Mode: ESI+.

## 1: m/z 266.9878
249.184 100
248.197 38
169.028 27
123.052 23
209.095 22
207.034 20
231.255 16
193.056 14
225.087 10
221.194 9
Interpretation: Reads as inorganic or metal-containing ion. This scan alone may not settle the call. Elutes at 78.3 min.

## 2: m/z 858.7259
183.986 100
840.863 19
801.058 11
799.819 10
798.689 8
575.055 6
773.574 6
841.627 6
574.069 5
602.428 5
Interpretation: Tentative composition C50H101NO7P+. This scan alone may not settle the call. Elutes at 79.1 min.

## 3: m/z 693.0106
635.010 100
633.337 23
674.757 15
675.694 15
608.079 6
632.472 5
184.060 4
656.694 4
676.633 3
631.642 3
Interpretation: Reads as inorganic or metal-containing ion. This scan alone may not settle the call. Elutes at 79.5 min.

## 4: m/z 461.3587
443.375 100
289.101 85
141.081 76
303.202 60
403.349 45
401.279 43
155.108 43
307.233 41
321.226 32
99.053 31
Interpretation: Tentative composition C29H49O4+. This scan alone may not settle the call. Much of the strong signal is not assigned to this ion. Elutes at 78.0 min.

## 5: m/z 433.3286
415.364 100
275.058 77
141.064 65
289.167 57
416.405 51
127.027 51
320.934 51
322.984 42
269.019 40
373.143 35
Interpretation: Tentative composition C27H45O4+. This scan alone may not settle the call. Much of the strong signal is not assigned to this ion. Elutes at 79.3 min.

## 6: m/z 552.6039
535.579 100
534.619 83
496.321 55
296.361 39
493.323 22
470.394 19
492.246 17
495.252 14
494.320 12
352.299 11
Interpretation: Tentative composition C37H78NO+. Elutes at 79.1 min.

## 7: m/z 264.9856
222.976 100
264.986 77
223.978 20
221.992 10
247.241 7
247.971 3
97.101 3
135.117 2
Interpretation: Losses from the precursor: C2H2O to 222.976. Ranked ion formulas (unconfirmed): C4H11O9P2+ 0.09. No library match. Elutes at 79.0 min.

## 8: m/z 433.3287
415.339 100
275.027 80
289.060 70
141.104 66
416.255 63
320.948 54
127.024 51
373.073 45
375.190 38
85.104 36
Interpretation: Tentative composition C27H45O4+. This scan alone may not settle the call. Much of the strong signal is not assigned to this ion. Elutes at 78.2 min.

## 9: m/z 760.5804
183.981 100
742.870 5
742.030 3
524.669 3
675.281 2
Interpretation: Tentative composition C42H83NO8P+. This scan alone may not settle the call. Elutes at 79.2 min.

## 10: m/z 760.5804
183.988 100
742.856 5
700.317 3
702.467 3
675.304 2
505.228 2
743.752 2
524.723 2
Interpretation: The ion is C42H83NO8P+. This scan alone may not settle the call. Elutes at 78.1 min.

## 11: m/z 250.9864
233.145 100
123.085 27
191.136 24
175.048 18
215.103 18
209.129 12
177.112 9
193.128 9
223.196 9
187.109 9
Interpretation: Reads as inorganic or metal-containing ion. This scan alone may not settle the call. Elutes at 78.5 min.

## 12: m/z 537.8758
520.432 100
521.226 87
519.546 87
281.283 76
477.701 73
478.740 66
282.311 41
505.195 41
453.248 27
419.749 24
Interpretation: Reads as inorganic or metal-containing ion. This scan alone may not settle the call. Elutes at 78.6 min.

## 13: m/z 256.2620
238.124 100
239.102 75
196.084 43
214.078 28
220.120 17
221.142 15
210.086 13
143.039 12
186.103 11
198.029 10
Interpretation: Tentative composition C16H34NO+. Much of the strong signal is not assigned to this ion. Elutes at 78.9 min.

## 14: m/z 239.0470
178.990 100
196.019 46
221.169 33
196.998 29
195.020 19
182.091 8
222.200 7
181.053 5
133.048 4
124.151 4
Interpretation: Reads as inorganic or metal-containing ion. This scan alone may not settle the call. Elutes at 78.5 min.

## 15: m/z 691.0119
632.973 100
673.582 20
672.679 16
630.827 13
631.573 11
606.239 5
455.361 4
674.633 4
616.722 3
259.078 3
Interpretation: Reads as inorganic or metal-containing ion. Elutes at 78.4 min.

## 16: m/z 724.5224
364.248 100 "C21H34NO4+"
361.264 35
681.526 28
706.644 20
666.527 16
600.566 11
707.641 6
682.547 6
664.405 5
386.322 5
Interpretation: The ion is C41H75NO7P+. Likely class: Glycerophospholipids. This scan alone may not settle the call. Elutes at 78.5 min.

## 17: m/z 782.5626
723.565 100 "C41H81NaO6P+ (loss of CHNO2)"
599.580 18
724.524 17
722.688 4
600.656 3
509.608 2
183.946 2
Interpretation: [M+Na]+ of PC 34:1, C42H82NO8P. This scan alone may not settle the call. Elutes at 78.3 min.

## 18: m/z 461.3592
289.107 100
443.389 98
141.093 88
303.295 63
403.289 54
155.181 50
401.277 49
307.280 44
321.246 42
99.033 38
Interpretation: Tentative composition C29H49O4+. Much of the strong signal is not assigned to this ion. Elutes at 79.1 min.

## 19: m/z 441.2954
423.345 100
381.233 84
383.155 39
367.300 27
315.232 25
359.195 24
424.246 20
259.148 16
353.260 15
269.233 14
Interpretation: Tentative composition C26H42NaO4+. This ion alone may not settle the call. Elutes at 78.6 min.

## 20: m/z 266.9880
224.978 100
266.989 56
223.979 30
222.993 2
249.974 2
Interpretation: Reads as inorganic or metal-containing ion. Elutes at 79.4 min.

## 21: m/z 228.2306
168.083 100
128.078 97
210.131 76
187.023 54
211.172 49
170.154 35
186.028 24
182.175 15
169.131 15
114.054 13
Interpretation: Tentative composition C14H30NO+. Much of the strong signal is not assigned to this ion. Elutes at 79.3 min.

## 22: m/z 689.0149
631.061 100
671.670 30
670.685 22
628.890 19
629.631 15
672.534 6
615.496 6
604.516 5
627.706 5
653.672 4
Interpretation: Reads as inorganic or metal-containing ion. This scan alone may not settle the call. Elutes at 78.4 min.

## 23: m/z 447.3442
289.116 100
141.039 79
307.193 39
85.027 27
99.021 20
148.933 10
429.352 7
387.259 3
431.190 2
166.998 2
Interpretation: Tentative composition C28H47O4+. This scan alone may not settle the call. Much of the strong signal is not assigned to this ion. Elutes at 78.1 min.

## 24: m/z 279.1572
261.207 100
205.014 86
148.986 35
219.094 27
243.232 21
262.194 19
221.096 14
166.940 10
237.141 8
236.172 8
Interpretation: The ion is C16H23O4+. This scan alone may not settle the call. Much of the strong signal is not assigned to this ion. Elutes at 78.8 min.

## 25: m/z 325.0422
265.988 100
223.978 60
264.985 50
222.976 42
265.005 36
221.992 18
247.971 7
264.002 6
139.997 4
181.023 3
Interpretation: Likely calcium adduct ion: CaC16H15NO2S+. Elutes at 78.9 min.

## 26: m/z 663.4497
495.264 100 "C30H40O4P+"
551.327 71 "C34H48O4P+"
607.389 20 "C38H56O4P+ (loss of C4H8)"
439.202 12 "C26H32O4P+"
Interpretation: Tentatively Tris(2,4-di-tert-butylphenyl)phosphate, CC(C)(C)c1ccc(OP(=O)(Oc2ccc(C(C)(C)C)cc2C(C)(C)C)Oc2ccc(C(C)(C)C)cc2C(C)(C)C)c(C(C)(C)C)c1 (C42H63O4P, [M+H]+). Likely class: Organic phosphoric acids and derivatives. Elutes at 78.8 min.
Possible structures for C42H63O4P [M+H]+ (probability): Tris(2,4-di-tert-butylphenyl)phosphate, CC(C)(C)c1ccc(OP(=O)(Oc2ccc(C(C)(C)C)cc2C(C)(C)C)Oc2ccc(C(C)(C)C)cc2C(C)(C)C)c(C(C)(C)C)c1, p=0.54; tris(3,5-ditert-butylphenyl) phosphate, CC(C)(C)c1cc(OP(=O)(Oc2cc(C(C)(C)C)cc(C(C)(C)C)c2)Oc2cc(C(C)(C)C)cc(C(C)(C)C)c2)cc(C(C)(C)C)c1, p=0.04; none of these, p=0.42

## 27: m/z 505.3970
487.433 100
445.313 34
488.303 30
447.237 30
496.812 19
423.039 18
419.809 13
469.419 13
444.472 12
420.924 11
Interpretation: Tentative composition C30H53N2O4+. This scan alone may not settle the call. Elutes at 78.3 min.

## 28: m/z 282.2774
282.279 100 "C18H36NO+ (precursor)"
247.242 35 "C18H31+ (loss of H2O + NH3)"
265.252 32 "C18H33O+ (loss of NH3)"
97.101 13 "C7H13+"
114.091 11 "C6H12NO+"
149.132 11 "C11H17+"
135.117 10 "C10H15+"
111.117 9 "C8H15+"
128.107 8 "C7H14NO+"
95.085 8 "C7H11+"
Interpretation: A weak lead: FA 18:1 amide, C18H35NO, [M+H]+. Elutes at 78.0 min.

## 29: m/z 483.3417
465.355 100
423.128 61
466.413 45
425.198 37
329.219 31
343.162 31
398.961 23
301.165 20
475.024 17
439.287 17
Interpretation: Tentative composition C29H48NaO4+. This ion alone may not settle the call. Elutes at 78.5 min.

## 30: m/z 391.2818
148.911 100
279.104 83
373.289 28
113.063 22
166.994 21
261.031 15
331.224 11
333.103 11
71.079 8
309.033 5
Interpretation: Tentative composition C24H39O4+. This scan alone may not settle the call. Much of the strong signal is not assigned to this ion. Elutes at 79.2 min.

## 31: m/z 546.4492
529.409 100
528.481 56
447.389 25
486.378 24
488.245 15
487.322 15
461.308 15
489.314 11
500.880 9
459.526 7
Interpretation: Tentative composition C34H60NO4+. This scan alone may not settle the call. Elutes at 78.7 min.

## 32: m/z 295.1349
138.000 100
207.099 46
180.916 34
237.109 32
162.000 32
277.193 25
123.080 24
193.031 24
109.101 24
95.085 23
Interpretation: Small ions: 123.080 C8H11O+, 109.101 C8H13+, 95.085 C7H11+. No formula scored well. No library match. Elutes at 78.8 min.

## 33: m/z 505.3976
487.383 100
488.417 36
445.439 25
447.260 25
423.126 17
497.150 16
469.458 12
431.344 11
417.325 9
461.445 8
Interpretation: Tentative composition C30H53N2O4+. This scan alone may not settle the call. Elutes at 79.4 min.

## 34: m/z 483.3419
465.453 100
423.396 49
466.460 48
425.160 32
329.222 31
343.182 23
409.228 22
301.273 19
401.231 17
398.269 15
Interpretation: The ion is C29H48NaO4+. This scan alone may not settle the call. Elutes at 79.6 min.

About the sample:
Organism or sample type: Homo sapiens
Acquired on: LTQ Orbitrap Velos
Time: 7 hours
Method: lipidomics, positive mode
Material: Calu-3 2B4 cells
Treatment: mock infection
Title: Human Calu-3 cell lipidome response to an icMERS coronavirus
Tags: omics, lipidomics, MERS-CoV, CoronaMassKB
